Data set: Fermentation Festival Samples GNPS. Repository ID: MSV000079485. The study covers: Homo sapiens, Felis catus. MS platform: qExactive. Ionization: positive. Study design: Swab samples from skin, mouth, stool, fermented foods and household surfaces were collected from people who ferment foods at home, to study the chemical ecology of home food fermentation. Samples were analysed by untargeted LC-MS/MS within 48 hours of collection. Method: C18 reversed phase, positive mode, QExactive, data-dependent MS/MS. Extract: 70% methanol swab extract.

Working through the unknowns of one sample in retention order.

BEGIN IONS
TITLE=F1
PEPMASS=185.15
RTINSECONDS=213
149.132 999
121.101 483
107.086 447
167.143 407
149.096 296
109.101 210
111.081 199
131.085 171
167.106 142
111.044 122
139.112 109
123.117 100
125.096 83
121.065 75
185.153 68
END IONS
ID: No confident match or formula.

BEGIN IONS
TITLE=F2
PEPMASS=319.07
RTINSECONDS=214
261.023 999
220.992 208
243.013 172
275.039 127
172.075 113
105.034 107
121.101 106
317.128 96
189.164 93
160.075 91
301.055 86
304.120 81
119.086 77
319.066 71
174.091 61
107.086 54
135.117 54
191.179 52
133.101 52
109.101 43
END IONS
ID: Low-mass fragments fit 107.086 C8H11+.

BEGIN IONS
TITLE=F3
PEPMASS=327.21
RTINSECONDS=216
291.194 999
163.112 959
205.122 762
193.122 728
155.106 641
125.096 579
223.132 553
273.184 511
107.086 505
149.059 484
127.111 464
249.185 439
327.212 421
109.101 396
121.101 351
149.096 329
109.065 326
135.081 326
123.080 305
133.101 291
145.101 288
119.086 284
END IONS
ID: Low-mass fragments fit 163.112 C11H15O+, 127.111 C8H15O+, 125.096 C8H13O+, 109.101 C8H13+, 107.086 C8H11+.

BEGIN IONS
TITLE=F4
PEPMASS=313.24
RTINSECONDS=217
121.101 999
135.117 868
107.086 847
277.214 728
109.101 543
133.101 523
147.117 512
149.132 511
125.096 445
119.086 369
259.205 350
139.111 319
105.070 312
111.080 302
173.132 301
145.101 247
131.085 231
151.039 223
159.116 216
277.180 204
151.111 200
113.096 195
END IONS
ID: Low-mass fragments fit 149.132 C11H17+, 135.117 C10H15+, 109.101 C8H13+, 107.086 C8H11+, 105.070 C8H9+.

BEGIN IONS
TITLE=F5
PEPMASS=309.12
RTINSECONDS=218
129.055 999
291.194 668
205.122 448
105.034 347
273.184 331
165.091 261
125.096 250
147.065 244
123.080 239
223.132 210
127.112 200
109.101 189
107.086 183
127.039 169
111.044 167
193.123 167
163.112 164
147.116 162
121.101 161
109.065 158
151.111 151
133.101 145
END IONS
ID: Low-mass fragments fit 147.065 C6H11O4+, 129.055 C6H9O3+, 127.112 C8H15O+, 125.096 C8H13O+, 123.080 C8H11O+.

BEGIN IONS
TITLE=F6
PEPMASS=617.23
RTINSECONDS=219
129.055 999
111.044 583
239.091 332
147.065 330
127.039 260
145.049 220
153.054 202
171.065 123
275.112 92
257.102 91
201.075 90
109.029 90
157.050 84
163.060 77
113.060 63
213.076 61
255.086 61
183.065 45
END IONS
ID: Low-mass fragments fit 153.054 C8H9O3+, 129.055 C6H9O3+, 127.039 C6H7O3+, 111.044 C6H7O2+, 109.029 C6H5O2+.

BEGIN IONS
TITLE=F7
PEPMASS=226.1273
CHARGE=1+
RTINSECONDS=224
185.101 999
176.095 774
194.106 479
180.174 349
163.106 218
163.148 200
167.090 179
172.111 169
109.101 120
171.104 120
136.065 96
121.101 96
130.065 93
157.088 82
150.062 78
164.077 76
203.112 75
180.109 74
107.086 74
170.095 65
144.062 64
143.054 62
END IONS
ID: Low-mass fragments fit 163.148 C12H19+, 109.101 C8H13+, 107.086 C8H11+.

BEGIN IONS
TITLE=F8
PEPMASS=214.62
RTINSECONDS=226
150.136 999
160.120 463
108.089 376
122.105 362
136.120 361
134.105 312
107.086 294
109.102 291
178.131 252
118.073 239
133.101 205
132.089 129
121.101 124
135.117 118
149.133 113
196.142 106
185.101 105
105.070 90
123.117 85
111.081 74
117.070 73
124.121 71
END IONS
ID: Not annotated.

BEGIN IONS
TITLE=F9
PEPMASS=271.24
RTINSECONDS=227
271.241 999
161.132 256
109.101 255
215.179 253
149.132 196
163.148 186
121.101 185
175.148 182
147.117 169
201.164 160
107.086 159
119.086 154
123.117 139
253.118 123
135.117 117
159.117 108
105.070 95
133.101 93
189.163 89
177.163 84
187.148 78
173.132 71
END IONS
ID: Low-mass fragments fit 163.148 C12H19+, 161.132 C12H17+, 149.132 C11H17+, 147.117 C11H15+, 109.101 C8H13+.

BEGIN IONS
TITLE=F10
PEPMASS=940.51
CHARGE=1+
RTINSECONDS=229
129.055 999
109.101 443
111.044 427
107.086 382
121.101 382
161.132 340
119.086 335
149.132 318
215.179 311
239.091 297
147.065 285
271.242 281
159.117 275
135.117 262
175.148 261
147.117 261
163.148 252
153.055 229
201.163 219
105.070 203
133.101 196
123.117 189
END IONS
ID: Low-mass fragments fit 161.132 C12H17+, 129.055 C6H9O3+, 111.044 C6H7O2+, 109.101 C8H13+, 107.086 C8H11+.

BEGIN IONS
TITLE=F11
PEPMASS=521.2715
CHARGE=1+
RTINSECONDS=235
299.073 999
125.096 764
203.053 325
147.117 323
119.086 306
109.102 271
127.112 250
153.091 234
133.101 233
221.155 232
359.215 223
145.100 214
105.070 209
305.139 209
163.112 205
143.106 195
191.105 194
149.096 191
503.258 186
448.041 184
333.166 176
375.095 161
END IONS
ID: Low-mass fragments fit 147.117 C11H15+, 127.112 C8H15O+, 125.096 C8H13O+, 119.086 C9H11+, 109.102 C8H13+.

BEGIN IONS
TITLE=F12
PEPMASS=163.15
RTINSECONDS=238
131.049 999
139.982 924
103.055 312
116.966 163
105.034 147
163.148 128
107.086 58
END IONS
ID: Low-mass fragments fit 107.086 C8H11+.

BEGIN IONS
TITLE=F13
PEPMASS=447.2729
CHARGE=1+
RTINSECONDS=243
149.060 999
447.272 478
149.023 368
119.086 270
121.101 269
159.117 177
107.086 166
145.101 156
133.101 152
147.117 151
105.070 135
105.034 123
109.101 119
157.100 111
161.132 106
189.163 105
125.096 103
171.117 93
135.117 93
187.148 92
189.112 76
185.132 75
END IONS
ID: Low-mass fragments fit 159.117 C12H15+, 145.101 C11H13+, 133.101 C10H13+, 119.086 C9H11+, 107.086 C8H11+.

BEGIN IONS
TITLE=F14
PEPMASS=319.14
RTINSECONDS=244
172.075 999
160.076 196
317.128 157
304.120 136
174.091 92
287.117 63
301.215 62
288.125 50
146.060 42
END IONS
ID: Unassigned.

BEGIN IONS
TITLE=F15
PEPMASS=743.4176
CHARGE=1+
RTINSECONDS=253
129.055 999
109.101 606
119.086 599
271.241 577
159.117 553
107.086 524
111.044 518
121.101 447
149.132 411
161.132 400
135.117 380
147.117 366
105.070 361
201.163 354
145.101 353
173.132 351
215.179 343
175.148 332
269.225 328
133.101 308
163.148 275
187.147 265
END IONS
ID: Low-mass fragments fit 159.117 C12H15+, 129.055 C6H9O3+, 119.086 C9H11+, 109.101 C8H13+, 107.086 C8H11+.

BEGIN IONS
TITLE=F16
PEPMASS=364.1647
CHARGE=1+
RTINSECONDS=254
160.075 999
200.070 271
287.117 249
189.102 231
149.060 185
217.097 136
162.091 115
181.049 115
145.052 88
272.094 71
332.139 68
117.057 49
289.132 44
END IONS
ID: Not annotated.

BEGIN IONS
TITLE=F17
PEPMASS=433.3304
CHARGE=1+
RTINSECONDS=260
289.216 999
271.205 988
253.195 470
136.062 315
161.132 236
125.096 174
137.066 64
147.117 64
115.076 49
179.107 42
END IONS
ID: Low-mass fragments fit 161.132 C12H17+, 147.117 C11H15+, 136.062 C5H6N5+, 125.096 C8H13O+. Often a marker: 136.062 (protonated adenine); isomers are possible. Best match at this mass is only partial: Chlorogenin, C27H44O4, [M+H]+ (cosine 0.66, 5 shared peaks).

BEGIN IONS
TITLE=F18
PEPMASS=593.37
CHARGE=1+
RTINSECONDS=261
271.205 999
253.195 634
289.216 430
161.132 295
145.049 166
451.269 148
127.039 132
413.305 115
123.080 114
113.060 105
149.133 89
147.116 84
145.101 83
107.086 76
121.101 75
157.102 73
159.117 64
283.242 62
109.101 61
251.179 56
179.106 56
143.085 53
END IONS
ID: Low-mass fragments fit 161.132 C12H17+, 145.049 C6H9O4+, 127.039 C6H7O3+, 123.080 C8H11O+, 113.060 C6H9O2+.

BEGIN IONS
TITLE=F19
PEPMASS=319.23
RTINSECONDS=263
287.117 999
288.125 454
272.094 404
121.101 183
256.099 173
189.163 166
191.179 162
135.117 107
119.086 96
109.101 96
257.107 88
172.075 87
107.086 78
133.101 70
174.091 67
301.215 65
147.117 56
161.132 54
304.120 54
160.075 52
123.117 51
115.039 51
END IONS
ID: Low-mass fragments fit 119.086 C9H11+, 115.039 C5H7O3+, 109.101 C8H13+, 107.086 C8H11+.

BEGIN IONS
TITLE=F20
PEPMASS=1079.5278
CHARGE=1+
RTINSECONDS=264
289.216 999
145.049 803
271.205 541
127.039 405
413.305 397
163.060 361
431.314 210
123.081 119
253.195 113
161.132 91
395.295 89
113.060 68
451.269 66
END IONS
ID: Low-mass fragments fit 161.132 C12H17+, 127.039 C6H7O3+, 123.081 C8H11O+, 113.060 C6H9O2+.

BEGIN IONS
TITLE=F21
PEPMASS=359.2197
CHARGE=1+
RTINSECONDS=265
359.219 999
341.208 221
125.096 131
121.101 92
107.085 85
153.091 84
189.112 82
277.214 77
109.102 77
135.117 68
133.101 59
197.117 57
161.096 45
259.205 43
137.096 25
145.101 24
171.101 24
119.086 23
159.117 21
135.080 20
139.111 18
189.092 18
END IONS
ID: Low-mass fragments fit 135.117 C10H15+, 133.101 C10H13+, 125.096 C8H13O+, 109.102 C8H13+, 107.085 C8H11+.

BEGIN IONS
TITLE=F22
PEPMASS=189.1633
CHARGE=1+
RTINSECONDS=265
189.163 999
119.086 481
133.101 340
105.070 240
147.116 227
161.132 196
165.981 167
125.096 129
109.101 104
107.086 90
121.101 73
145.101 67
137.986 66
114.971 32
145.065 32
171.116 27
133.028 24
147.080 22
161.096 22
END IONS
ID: Low-mass fragments fit 161.132 C12H17+, 147.116 C11H15+, 133.101 C10H13+, 119.086 C9H11+, 105.070 C8H9+.
